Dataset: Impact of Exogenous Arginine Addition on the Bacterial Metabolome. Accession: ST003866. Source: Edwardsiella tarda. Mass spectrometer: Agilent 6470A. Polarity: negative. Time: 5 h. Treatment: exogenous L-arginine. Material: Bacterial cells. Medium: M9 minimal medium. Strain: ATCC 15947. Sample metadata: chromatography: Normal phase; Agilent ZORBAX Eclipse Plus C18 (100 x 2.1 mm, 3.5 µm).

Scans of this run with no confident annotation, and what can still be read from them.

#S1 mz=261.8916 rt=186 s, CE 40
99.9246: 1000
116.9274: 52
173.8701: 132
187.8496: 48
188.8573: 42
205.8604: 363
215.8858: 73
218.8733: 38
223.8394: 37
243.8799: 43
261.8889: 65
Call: Likely inorganic or metal-containing ion. The spectrum may be mixed.

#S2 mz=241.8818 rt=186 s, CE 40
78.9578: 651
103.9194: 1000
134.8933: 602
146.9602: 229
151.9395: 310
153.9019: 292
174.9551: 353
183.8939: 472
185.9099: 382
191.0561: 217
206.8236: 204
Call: Likely inorganic or metal-containing ion. The spectrum may be mixed.

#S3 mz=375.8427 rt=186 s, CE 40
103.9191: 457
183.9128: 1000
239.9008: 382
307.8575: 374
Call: Likely inorganic or metal-containing ion. The spectrum may be mixed.

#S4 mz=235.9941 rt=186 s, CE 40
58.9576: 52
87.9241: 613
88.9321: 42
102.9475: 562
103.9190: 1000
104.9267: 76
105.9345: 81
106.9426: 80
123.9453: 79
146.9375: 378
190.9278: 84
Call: Likely inorganic or metal-containing ion. The spectrum may be mixed.

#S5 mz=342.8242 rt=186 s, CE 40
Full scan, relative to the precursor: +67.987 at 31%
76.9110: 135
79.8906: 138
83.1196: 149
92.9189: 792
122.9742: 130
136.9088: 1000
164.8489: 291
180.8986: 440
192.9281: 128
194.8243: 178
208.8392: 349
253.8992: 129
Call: Likely inorganic or metal-containing ion.

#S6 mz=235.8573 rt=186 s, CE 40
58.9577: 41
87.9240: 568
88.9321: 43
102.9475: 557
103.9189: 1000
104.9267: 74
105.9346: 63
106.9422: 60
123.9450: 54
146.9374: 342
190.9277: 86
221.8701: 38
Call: Likely inorganic or metal-containing ion. The spectrum may be mixed.

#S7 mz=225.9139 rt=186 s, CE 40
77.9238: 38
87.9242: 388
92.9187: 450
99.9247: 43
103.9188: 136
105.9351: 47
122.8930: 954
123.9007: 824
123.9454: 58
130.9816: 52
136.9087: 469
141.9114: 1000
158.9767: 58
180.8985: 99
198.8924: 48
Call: Likely inorganic or metal-containing ion. The spectrum may be mixed.

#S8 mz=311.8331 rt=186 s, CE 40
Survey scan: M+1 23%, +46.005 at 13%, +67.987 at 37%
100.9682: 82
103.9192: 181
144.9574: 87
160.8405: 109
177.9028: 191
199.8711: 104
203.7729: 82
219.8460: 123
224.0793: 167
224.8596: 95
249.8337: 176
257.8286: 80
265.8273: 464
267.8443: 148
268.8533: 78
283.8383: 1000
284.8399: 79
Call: Likely inorganic or metal-containing ion.

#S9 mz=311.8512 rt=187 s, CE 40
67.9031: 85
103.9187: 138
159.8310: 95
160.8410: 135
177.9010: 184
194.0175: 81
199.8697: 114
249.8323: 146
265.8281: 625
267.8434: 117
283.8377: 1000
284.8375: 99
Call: Likely inorganic or metal-containing ion. The spectrum may be mixed.

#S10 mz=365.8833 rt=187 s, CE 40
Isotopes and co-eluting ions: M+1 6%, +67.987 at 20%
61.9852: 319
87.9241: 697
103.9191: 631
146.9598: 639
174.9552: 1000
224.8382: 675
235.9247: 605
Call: Likely inorganic or metal-containing ion.

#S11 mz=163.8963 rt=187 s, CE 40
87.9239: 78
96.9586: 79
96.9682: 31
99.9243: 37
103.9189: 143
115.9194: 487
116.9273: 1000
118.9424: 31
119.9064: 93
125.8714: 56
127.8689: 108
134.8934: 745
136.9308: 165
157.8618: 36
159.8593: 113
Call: Likely inorganic or metal-containing ion.

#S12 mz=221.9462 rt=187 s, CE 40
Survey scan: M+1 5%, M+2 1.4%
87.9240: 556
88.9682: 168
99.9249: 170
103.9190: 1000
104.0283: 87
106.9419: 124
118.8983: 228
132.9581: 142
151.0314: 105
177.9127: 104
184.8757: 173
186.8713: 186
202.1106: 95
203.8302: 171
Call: Likely inorganic or metal-containing ion.

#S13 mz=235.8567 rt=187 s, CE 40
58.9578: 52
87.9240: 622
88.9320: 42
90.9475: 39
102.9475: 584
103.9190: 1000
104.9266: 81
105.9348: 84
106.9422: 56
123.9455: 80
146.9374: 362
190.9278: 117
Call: Likely inorganic or metal-containing ion. The spectrum may be mixed.

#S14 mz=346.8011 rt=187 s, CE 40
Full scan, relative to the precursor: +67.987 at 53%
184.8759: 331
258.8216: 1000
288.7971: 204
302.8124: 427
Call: Likely inorganic or metal-containing ion.

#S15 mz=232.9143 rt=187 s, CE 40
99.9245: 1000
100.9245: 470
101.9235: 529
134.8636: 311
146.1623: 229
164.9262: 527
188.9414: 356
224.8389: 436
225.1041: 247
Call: Likely inorganic or metal-containing ion. The spectrum may be mixed.
